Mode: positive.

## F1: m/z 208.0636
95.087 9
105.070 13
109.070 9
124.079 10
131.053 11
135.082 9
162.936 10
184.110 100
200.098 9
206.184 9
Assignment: Fragments with one fitting formula: 105.070 C8H9+. Formula: undetermined. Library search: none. tR 4.8 min.

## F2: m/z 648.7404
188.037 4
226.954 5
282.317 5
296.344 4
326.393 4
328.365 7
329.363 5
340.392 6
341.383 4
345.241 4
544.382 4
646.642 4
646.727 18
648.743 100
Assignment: Best ion formula, uncertain: C45H94N+. This scan alone may not settle the call. tR 12.1 min.

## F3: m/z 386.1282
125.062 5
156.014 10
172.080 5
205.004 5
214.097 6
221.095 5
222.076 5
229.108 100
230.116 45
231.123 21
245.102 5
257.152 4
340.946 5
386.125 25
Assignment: Likely formula C18H19N5O3S ([M+H]+, ion C18H20N5O3S+). tR 4.5 min.

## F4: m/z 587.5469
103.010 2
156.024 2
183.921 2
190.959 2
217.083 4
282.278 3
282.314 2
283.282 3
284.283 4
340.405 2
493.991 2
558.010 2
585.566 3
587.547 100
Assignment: Best ion formula, uncertain: C36H72N2NaO2+. This ion alone may not settle the call. tR 10.3 min.

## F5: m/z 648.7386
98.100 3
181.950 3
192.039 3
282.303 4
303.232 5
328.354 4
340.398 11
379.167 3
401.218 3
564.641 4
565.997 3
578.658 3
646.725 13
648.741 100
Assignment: Best ion formula, uncertain: C45H94N+. tR 11.5 min.

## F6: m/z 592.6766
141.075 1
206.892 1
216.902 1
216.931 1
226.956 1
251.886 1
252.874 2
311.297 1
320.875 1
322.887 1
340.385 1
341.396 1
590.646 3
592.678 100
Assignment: Best ion formula, uncertain: C41H86N+. This scan alone may not settle the call. tR 12.3 min.

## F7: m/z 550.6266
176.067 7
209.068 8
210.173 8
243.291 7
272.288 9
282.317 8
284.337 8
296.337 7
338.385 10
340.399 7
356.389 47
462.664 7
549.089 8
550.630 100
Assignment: Best ion formula, uncertain: C38H80N+. tR 12.0 min.

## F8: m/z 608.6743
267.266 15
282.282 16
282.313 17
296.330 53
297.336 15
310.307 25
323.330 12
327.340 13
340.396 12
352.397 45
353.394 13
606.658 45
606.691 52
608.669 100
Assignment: Best ion formula, uncertain: C41H86NO+. This scan alone may not settle the call. tR 11.3 min.

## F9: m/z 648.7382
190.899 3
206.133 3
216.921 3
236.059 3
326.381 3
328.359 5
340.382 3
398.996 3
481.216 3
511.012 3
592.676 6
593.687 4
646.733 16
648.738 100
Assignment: Best ion formula, uncertain: C45H94N+. This scan alone may not settle the call. tR 9.6 min.

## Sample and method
Instrument: maXis
Study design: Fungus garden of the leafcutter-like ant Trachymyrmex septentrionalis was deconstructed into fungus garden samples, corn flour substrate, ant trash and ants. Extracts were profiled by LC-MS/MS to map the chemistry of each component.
Run details: run type: standard; method: C18 reversed phase, ESI positive, maXis Q-TOF
Data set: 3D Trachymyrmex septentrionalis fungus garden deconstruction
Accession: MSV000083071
